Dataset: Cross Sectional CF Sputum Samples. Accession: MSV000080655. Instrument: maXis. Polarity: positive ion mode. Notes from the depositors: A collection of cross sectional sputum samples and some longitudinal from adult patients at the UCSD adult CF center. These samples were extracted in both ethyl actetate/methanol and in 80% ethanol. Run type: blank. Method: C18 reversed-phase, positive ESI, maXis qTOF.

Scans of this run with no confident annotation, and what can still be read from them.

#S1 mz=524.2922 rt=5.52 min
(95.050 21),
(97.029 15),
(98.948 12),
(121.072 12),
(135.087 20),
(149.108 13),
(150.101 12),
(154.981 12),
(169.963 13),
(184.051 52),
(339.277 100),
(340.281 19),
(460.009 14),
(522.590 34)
Fragments with one fitting formula: 95.050 C6H7O+.

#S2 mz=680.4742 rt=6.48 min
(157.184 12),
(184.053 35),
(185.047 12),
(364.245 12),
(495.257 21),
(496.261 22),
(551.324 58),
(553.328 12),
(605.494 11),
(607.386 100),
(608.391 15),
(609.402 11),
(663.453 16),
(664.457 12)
Ion formula probably C42H67NO4P+. A better scan would help confirm this.

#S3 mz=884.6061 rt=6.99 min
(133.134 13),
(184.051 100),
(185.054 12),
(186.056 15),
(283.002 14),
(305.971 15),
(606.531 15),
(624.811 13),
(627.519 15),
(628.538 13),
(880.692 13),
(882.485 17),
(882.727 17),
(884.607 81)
Likely the lipid Hex2Cer 34:1;O2 (C46H87NO13, [M+Na]+). Another ion of the same compound would help confirm this.
Assigned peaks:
884.607 C46H87NNaO13+ precursor
606.531 C34H72NO7+

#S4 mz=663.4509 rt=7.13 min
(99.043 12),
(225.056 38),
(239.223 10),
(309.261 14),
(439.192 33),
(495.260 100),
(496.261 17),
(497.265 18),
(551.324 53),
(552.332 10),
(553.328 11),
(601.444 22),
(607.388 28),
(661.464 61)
Ion formula probably C42H64O4P+. Some main peaks are unassigned, so the spectrum may be mixed.

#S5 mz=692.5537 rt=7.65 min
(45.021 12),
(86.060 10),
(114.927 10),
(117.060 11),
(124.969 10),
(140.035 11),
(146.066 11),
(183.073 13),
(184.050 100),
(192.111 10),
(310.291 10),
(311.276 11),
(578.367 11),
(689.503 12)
Fragments with one fitting formula: 140.035 C6H6NO3+, 86.060 C4H8NO+.

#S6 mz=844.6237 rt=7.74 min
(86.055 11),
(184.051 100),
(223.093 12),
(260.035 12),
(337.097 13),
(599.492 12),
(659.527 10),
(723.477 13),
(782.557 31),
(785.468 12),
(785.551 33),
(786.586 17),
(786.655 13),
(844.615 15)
Precursor loses C3H9N to 785.551.
